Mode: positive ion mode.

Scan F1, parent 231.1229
• 79.055  4 [C6H7+ loss of C5H12O5]
• 83.049  9 [C5H7O+ loss of C6H12O4]
• 83.086  88 [C6H11+ loss of C5H8O5]
• 88.112  27
• 93.070  8 [C7H9+ loss of C4H10O5]
• 95.086  6 [C7H11+ loss of C4H8O5]
• 97.065  10 [C6H9O+ loss of C5H10O4]
• 98.060  6
• 111.081  52 [C7H11O+ loss of C4H8O4]
• 115.075  5 [C6H11O2+ loss of C5H8O3]
• 121.065  7 [C8H9O+ loss of C3H10O4]
• 129.091  12 [C7H13O2+ loss of C4H6O3]
• 139.076  12 [C8H11O2+ loss of C3H8O3]
• 144.066  8
• 157.086  44 [C8H13O3+ loss of C3H6O2]
• 168.139  33
• 172.133  15
• 175.097  81 [C8H15O4+ loss of C3H4O]
• 196.107  10
• 196.133  100
• 213.112  58 [C11H17O4+ loss of H2O]
• 213.160  86
• 214.116  6
• 214.144  8
• 231.123  54 [precursor]
What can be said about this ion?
Composition C11H19O5+; not identified further. Confidence 0.97. Observed at 4.3 min.
Structure candidates for C11H18O5 [M+H]+, most likely first: 8-(oxiran-2-ylmethoxy)-8-oxooctanoic acid, O=C(O)CCCCCCC(=O)OCC1CO1 (0.10); none of these (0.90)

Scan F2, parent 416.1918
• 182.154  24 [C11H20NO+]
• 210.149  96 [C12H20NO2+]
• 215.108  26 [C14H15O2+]
• 228.159  23 [C12H22NO3+ loss of C7H8O6]
• 245.118  28
• 256.202  25
• 257.118  26 [C16H17O3+ loss of C3H13NO6]
• 271.134  33 [C17H19O3+ loss of C2H11NO6]
• 289.107  32 [C16H17O5+ loss of C3H13NO4]
• 289.144  24 [C17H21O4+ loss of C2H9NO5]
• 299.128  33 [C18H19O4+ loss of CH11NO5]
• 303.123  23 [C17H19O5+ loss of C2H11NO4]
• 307.117  37 [C16H19O6+ loss of C3H11NO3]
• 317.101  45 [C17H17O6+ loss of C2H13NO3]
• 317.139  67 [C18H21O5+ loss of CH9NO4]
• 335.112  71 [C17H19O7+ loss of C2H11NO2]
• 335.149  61 [C18H23O6+ loss of CH7NO3]
• 336.290  29
• 337.212  39
• 345.133  52 [C19H21O6+ loss of H9NO3]
• 353.123  37 [C17H21O8+ loss of C2H9NO]
• 353.161  31 [C18H25O7+ loss of CH5NO2]
• 355.223  53
• 363.107  60
• 363.144  88 [C19H23O7+ loss of 2 H2O + NH3]
• 381.117  100
• 381.156  78 [C19H25O8+ loss of H2O + NH3]
• 399.121  26
Identity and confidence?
Composition C19H30NO9+; not identified further. Confidence 0.99. Observed at 4.4 min.

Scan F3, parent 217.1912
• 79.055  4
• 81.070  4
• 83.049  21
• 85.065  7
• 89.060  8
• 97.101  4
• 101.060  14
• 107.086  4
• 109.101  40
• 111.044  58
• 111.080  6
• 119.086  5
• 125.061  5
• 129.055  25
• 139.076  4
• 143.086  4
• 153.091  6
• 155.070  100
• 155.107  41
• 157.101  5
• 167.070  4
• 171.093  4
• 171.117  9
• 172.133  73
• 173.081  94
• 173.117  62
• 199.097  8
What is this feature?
Neutral losses: C2H7N to 172.133. By mass alone: 172.133 C9H18NO2+, 109.101 C8H13+, 101.060 C5H9O2+, 89.060 C4H9O2+, 85.065 C5H9O+. No confident formula. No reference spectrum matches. Observed at 4.4 min.

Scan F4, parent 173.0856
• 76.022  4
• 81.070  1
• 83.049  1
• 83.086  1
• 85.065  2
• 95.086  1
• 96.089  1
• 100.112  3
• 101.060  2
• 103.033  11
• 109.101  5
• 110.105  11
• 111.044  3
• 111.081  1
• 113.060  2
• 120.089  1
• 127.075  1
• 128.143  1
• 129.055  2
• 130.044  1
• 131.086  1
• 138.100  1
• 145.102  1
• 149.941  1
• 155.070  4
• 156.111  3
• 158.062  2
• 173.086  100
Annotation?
Ion formula probably C6H13N4S+. Observed at 4.4 min.

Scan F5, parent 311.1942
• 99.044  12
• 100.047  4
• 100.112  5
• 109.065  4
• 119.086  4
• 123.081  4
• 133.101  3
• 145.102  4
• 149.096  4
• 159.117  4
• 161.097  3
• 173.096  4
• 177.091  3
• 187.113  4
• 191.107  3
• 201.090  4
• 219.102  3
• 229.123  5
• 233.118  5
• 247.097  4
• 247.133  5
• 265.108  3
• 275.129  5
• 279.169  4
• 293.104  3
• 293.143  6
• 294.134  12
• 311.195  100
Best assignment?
Neutral losses: CH4O to 279.169. By mass alone: 109.065 C7H9O+, 100.112 C6H14N+, 99.044 C5H7O2+. No confident formula. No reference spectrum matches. Observed at 4.5 min.

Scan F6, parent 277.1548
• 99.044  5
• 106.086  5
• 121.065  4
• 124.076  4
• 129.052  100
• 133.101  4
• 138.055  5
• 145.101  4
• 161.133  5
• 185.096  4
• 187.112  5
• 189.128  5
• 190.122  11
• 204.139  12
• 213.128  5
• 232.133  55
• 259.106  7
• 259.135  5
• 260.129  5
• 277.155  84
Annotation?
Composition C15H21N2O3+; not identified further. A better scan would help confirm this. Observed at 4.5 min.

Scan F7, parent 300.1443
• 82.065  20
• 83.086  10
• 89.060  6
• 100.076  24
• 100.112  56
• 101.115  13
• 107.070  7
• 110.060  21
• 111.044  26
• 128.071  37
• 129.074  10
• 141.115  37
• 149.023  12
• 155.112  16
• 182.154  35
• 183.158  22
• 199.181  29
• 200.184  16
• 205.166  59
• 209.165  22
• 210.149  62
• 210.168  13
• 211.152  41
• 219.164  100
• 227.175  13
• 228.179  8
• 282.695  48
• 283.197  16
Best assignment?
Composition C14H22NO6+; not identified further. A better scan would help confirm this. Observed at 4.5 min.

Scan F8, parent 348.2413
• 83.086  2 [C6H11+]
• 100.112  41 [C6H14N+]
• 117.139  2 [C6H17N2+]
• 122.073  3 [C5H13ClN+]
• 204.115  17 [C10H19ClNO+ loss of C7H16N2O]
• 209.165  15
• 227.176  6 [C12H23N2O2+ loss of C5H12ClN]
• 232.110  29 [C11H19ClNO2+ loss of C6H16N2]
• 330.233  3
• 348.243  100 [precursor]
What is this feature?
Ion formula probably C17H35ClN3O2+. Confidence 0.58. Observed at 4.5 min.
Structure candidates for C17H34ClN3O2 [M+H]+, most likely first: NCCCCCCNC(=O)CCCCC(=O)NCCCCCCl (in silico) (0.17); none of these (0.83)

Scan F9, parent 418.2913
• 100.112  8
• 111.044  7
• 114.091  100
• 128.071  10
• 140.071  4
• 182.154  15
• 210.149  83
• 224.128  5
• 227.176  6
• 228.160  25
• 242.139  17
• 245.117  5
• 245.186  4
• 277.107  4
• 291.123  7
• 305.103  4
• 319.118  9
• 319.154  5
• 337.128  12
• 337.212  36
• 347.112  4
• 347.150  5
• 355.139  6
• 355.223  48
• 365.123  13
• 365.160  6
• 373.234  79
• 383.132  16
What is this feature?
Neutral losses: C2H7N to 373.234. By mass alone: 128.071 C6H10NO2+, 114.091 C6H12NO+, 111.044 C6H7O2+, 100.112 C6H14N+. Ranked ion formulas (unconfirmed): C20H40N3O6+, score 0.45. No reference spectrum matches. Observed at 4.6 min.

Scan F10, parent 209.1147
• 75.069  18
• 81.070  3 [C6H9+ loss of C4H9NaO3]
• 83.049  4 [C5H7O+ loss of C5H11NaO2]
• 93.070  4 [C7H9+ loss of C3H9NaO3]
• 99.044  5 [C5H7O2+ loss of C5H11NaO]
• 99.081  5 [C6H11O+ loss of C4H7NaO2]
• 105.070  3 [C8H9+ loss of C2H9NaO3]
• 107.086  7 [C8H11+ loss of C2H7NaO3]
• 109.065  7 [C7H9O+ loss of C3H9NaO2]
• 119.086  3 [C9H11+ loss of CH7NaO3]
• 121.101  6 [C9H13+ loss of CH5NaO3]
• 123.081  10 [C8H11O+ loss of C2H7NaO2]
• 125.060  3 [C7H9O2+ loss of C3H9NaO]
• 125.096  4 [C8H13O+ loss of C2H5NaO2]
• 127.075  3 [C7H11O2+ loss of C3H7NaO]
• 131.086  3 [C10H11+ loss of H7NaO3]
• 131.107  3 [C7H15O2+ loss of C3H3NaO]
• 133.112  4
• 135.080  5 [C9H11O+ loss of CH7NaO2]
• 145.101  4
• 149.060  4
• 149.096  10 [C10H13O+ loss of H5NaO2]
• 151.076  7
• 153.091  4 [C9H13O2+ loss of CH5NaO]
• 163.076  3
• 163.112  4
• 191.106  7
• 209.115  100 [precursor]
Which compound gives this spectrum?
Ion formula probably C10H18NaO3+. The call may need more than this one scan. Confidence 0.74. Observed at 4.6 min.

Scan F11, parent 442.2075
• 227.107  18 [C15H15O2+]
• 255.102  23
• 269.117  26
• 273.112  19
• 279.139  21 [C19H19O2+ loss of C2H13NO7]
• 287.128  24
• 297.113  22 [C18H17O4+ loss of C3H15NO5]
• 297.148  31 [C19H21O3+ loss of C2H11NO6]
• 301.107  23
• 301.145  29 [C18H21O4+ loss of C3H11NO5]
• 315.122  34 [C18H19O5+ loss of C3H13NO4]
• 315.160  27 [C19H23O4+ loss of C2H9NO5]
• 325.143  24 [C20H21O4+ loss of CH11NO5]
• 329.138  22 [C19H21O5+ loss of C2H11NO4]
• 333.133  20 [C18H21O6+ loss of C3H11NO3]
• 343.118  45 [C19H19O6+ loss of C2H13NO3]
• 343.153  46 [C20H23O5+ loss of CH9NO4]
• 347.150  22 [C19H23O6+ loss of C2H9NO3]
• 361.128  56 [C19H21O7+ loss of C2H11NO2]
• 361.165  55 [C20H25O6+ loss of CH7NO3]
• 371.149  40 [C21H23O6+ loss of H9NO3]
• 379.139  46 [C19H23O8+ loss of C2H9NO]
• 389.115  53
• 389.165  63
• 407.128  100
• 407.174  39
• 425.135  36
• 425.187  21
What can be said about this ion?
Ion C21H32NO9+, likely [M+NH4]+ of C21H28O9; structure open. Confidence 0.91. Observed at 4.8 min.

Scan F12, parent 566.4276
• 96.081  9 [C6H10N+]
• 113.107  5 [C6H13N2+]
• 114.091  31 [C6H12NO+]
• 209.165  29 [C12H21N2O+]
• 226.192  9 [C12H24N3O+]
• 227.176  5 [C12H23N2O2+]
• 228.160  9 [C12H22NO3+]
• 321.266  2 [C18H33N4O+]
• 322.249  22 [C18H32N3O2+]
• 339.276  5 [C18H35N4O2+]
• 340.260  2 [C18H34N3O3+]
• 341.245  4 [C18H33N2O4+]
• 434.350  2 [C24H44N5O2+ loss of C6H12O3]
• 435.333  16 [C24H43N4O3+ loss of C6H13NO2]
• 453.344  4 [C24H45N4O4+ loss of C6H11NO]
• 548.417  42 [C30H54N5O4+ loss of H2O]
• 566.429  100 [precursor]
What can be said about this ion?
Tentatively O=C1CCCCCNC(=O)CCCCCNC(=O)CCCCCNC(=O)CCCCCNC(=O)CCCCCN1 (C30H55N5O5, [M+H]+). Confidence 0.58. Observed at 4.9 min.
Structure candidates for C30H55N5O5 [M+H]+, most likely first: O=C1CCCCCNC(=O)CCCCCNC(=O)CCCCCNC(=O)CCCCCNC(=O)CCCCCN1 (0.58); none of these (0.42)

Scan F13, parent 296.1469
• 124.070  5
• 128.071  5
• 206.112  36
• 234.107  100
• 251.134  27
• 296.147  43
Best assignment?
Composition C13H23NNaO5+; not identified further. Another ion of the same compound would help confirm this. Some main peaks are unassigned, so the spectrum may be mixed. Observed at 4.9 min.

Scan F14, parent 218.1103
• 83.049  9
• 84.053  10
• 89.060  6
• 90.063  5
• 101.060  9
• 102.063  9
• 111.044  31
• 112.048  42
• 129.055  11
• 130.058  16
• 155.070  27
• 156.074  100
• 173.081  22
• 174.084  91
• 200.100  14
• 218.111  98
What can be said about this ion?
Composition C10H17O5+; not identified further. What was isolated is the M+1 isotope of that ion. Observed at 4.9 min.

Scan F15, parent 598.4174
• 100.112  16 [C6H14N+]
• 111.044  6 [C6H7O2+]
• 128.071  11 [C6H10NO2+]
• 140.071  5 [C7H10NO2+]
• 182.154  21 [C11H20NO+]
• 209.165  19 [C12H21N2O+]
• 210.149  100 [C12H20NO2+]
• 227.176  11 [C12H23N2O2+]
• 228.160  16 [C12H22NO3+]
• 244.202  8 [C12H26N3O2+]
• 245.186  5 [C12H25N2O3+]
• 336.228  12 [C18H30N3O3+]
• 337.212  23 [C18H29N2O4+]
• 354.239  9 [C18H32N3O4+]
• 355.223  6 [C18H31N2O5+]
• 436.318  5 [C24H42N3O4+ loss of C6H14N2O3]
• 453.344  5 [C24H45N4O4+ loss of C6H11NO3]
• 471.355  8 [C24H47N4O5+ loss of C6H9NO2]
• 563.381  6 [C30H51N4O6+ loss of H2O + NH3]
• 580.407  20 [C30H54N5O6+ loss of H2O]
• 581.391  11 [C30H53N4O7+ loss of NH3]
• 598.418  52 [precursor]
What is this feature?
Ion C30H56N5O7+, likely [M+H]+ of C30H55N5O7; structure open. Confidence 0.89. Observed at 4.9 min.

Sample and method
Source given for the study: environmental samples
Instrument: Q Exactive
Sample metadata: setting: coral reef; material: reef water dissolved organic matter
Project: Moorea2021 Diel PearlJam Recharge
Keywords: Coral reefs, DOM
Repository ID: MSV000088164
